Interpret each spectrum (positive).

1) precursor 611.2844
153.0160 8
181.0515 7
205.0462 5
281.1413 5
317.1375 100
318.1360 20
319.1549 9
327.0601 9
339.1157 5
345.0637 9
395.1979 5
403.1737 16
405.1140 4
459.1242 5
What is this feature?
Likely CC(=O)CCCC=CC1CC(=O)CC1C(O)C=CC(=O)O or a close isomer (C16H22O5, [2M+Na]+). Another ion of the same compound would help confirm this. tR 5.0 min.
Fragment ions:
  153.0160 = C5H6NaO4+
  319.1549 = C18H23O5+
  405.1140 = C18H22NaO9+
  459.1242 = C21H24NaO10+

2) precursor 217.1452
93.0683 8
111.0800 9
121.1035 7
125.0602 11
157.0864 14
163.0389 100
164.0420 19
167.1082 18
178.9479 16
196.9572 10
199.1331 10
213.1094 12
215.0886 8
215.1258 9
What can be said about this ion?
Tentative composition C11H21O4+. This spectrum alone may not be enough to confirm it. Much of the strong signal is not assigned to this ion. tR 5.2 min.

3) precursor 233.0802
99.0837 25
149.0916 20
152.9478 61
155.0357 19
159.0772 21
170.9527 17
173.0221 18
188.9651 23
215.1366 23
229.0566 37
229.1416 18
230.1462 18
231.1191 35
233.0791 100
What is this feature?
Tentative composition C11H14NaO4+. Another ion of the same compound would help confirm this. Much of the strong signal is not assigned to this ion. tR 5.0 min.

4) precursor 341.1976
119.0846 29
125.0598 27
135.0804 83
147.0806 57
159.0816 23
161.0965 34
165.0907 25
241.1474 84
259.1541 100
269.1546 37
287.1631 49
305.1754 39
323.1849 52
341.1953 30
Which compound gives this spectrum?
Tentative composition C18H29O6+. tR 5.0 min.
Fragment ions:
  125.0598 = C7H9O2+
  135.0804 = C9H11O+
  147.0806 = C10H11O+
  159.0816 = C11H11O+
  161.0965 = C11H13O+
  165.0907 = C10H13O2+
  259.1541 = C13H23O5+ loss of C5H6O
  269.1546 = C18H21O2+ loss of H8O4
  287.1631 = C18H23O3+ loss of 3 H2O
  305.1754 = C18H25O4+ loss of 2 H2O
  323.1849 = C18H27O5+ loss of H2O
  341.1953 = C18H29O6+ (precursor)

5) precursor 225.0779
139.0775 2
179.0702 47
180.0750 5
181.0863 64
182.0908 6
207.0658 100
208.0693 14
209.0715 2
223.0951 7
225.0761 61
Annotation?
C11H13O5+; most likely C11H12O5 as [M+H]+. No structure assigned. A better scan would help confirm this. tR 5.2 min.
Fragment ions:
  179.0702 = C10H11O3+ loss of CH2O2
  181.0863 = C10H13O3+ loss of CO2
  207.0658 = C11H11O4+ loss of H2O
  225.0761 = C11H13O5+ (precursor)

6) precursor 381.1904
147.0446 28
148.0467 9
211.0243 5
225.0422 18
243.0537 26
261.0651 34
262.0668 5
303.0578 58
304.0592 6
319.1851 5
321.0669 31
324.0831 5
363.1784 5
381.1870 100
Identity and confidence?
Tentative composition C18H30NaO7+. A better scan would help confirm this. Much of the strong signal is not assigned to this ion. tR 5.0 min.

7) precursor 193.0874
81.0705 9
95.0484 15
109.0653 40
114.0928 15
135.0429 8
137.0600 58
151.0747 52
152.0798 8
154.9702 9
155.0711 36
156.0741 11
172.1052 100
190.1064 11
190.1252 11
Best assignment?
Tentative composition C11H13O3+. Another ion of the same compound would help confirm this. tR 5.0 min.
Fragment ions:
  81.0705 = C6H9+
  95.0484 = C6H7O+ loss of C5H6O2
  109.0653 = C7H9O+ loss of C4H4O2
  137.0600 = C8H9O2+ loss of C3H4O
  151.0747 = C9H11O2+ loss of C2H2O
  155.0711 = C8H11O3+ loss of C3H2

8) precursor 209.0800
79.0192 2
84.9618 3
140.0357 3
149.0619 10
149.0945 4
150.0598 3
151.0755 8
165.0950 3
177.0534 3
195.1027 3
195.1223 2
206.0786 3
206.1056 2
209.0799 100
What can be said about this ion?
Composition C9H14NaO4+; not identified further. Another ion of the same compound would help confirm this. tR 5.0 min.

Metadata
Instrument: Maxis II HD Bruker q-TOF
Run details: method: filtering window 8 Da; material: NIH natural products library plate 15
Data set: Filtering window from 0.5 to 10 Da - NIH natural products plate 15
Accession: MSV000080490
